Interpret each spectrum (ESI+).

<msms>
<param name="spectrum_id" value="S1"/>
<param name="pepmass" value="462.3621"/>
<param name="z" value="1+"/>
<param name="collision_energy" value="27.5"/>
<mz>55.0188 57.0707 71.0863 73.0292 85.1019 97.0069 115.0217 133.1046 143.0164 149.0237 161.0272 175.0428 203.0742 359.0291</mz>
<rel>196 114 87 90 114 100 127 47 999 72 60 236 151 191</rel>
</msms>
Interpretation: Best ion formula, uncertain: C25H52NO4S+. Confidence 0.54. Elutes at 8.4 min.
Candidates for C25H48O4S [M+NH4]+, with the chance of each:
methyl 3-(3-octadecoxy-3-oxopropyl)sulfanylpropanoate, CCCCCCCCCCCCCCCCCCOC(=O)CCSCCC(=O)OC (0.34)
CCCCCCCCCCCCCCCCOC(=O)CCSCCC(=O)OCCC (in silico) (0.03)
not listed (0.63)
Peak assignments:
203.0742 C9H15O3S+
175.0428 C7H11O3S+
161.0272 C6H9O3S+
143.0164 C6H7O2S+
133.1046 C7H17S+
115.0217 C5H7OS+
85.1019 C6H13+
73.0292 C3H5O2+
71.0863 C5H11+
57.0707 C4H9+
55.0188 C3H3O+

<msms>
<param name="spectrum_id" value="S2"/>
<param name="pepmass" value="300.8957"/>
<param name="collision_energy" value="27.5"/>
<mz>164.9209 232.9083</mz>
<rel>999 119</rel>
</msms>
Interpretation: Likely inorganic or metal-containing ion. Confidence 0.80. The spectrum may be mixed. Elutes at 8.4 min.

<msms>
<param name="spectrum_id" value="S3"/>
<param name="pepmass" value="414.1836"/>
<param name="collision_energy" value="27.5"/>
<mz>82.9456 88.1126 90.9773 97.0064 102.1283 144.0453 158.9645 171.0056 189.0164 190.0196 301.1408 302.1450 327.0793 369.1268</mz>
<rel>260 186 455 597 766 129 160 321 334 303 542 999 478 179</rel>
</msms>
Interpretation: Small ions: 102.1283 C6H16N+, 88.1126 C5H14N+. Formula: undetermined. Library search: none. The spectrum may be mixed. Elutes at 8.4 min.

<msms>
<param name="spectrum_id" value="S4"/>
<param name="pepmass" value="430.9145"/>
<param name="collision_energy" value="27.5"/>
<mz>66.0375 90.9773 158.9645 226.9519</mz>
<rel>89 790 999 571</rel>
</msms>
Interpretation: Likely salt cluster ion: C6H6O12Na7+. Confidence 0.84. Elutes at 8.4 min.

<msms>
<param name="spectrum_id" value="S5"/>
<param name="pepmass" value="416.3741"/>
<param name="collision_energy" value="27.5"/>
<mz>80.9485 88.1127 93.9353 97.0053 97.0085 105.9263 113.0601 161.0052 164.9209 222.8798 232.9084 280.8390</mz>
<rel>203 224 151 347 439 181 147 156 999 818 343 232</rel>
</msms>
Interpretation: Best ion formula, uncertain: C24H50NO4+. Some main peaks are unassigned, so the spectrum may be mixed. Elutes at 8.4 min.

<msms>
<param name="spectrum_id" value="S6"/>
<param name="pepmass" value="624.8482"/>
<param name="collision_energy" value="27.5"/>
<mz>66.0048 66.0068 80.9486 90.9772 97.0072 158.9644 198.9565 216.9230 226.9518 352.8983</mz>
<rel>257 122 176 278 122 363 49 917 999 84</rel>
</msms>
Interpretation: Likely inorganic or metal-containing ion. Confidence 0.80. Elutes at 8.4 min.

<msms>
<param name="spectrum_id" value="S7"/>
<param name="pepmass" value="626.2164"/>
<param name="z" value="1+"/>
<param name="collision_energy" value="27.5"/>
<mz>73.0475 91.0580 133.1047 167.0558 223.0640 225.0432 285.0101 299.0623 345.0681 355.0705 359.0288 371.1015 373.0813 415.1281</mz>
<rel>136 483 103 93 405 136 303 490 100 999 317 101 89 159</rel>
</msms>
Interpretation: Likely siloxane background ion. Confidence 0.95. Elutes at 8.4 min.

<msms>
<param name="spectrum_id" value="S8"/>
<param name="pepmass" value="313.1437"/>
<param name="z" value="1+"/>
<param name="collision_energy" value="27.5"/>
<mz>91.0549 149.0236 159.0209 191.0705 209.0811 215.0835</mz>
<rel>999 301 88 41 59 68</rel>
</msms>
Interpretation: Likely Benzyl butyl phthalate, CCCCOC(=O)c1ccccc1C(=O)OCc1ccccc1 or a close isomer (C19H20O4, [M+H]+). Class: Benzene and substituted derivatives. Confidence 0.83. Elutes at 8.4 min.
Candidates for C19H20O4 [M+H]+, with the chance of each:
Benzyl butyl phthalate, CCCCOC(=O)c1ccccc1C(=O)OCc1ccccc1 (0.83)
not listed (0.17)
Peak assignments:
209.0811 C11H13O4+
191.0705 C11H11O3+
149.0236 C8H5O3+
91.0549 C7H7+

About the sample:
Organism: Homo sapiens
MS platform: Thermo Q Exactive Orbitrap
Preparation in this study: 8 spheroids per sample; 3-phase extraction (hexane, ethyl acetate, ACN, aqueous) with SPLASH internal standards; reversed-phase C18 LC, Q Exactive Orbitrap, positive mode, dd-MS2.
Material: Adipocyte spheroids
Time: day 6
Strain: TERT-hWA
Treatment: adipogenic differentiation cocktail
Extract: ACN phase
Method: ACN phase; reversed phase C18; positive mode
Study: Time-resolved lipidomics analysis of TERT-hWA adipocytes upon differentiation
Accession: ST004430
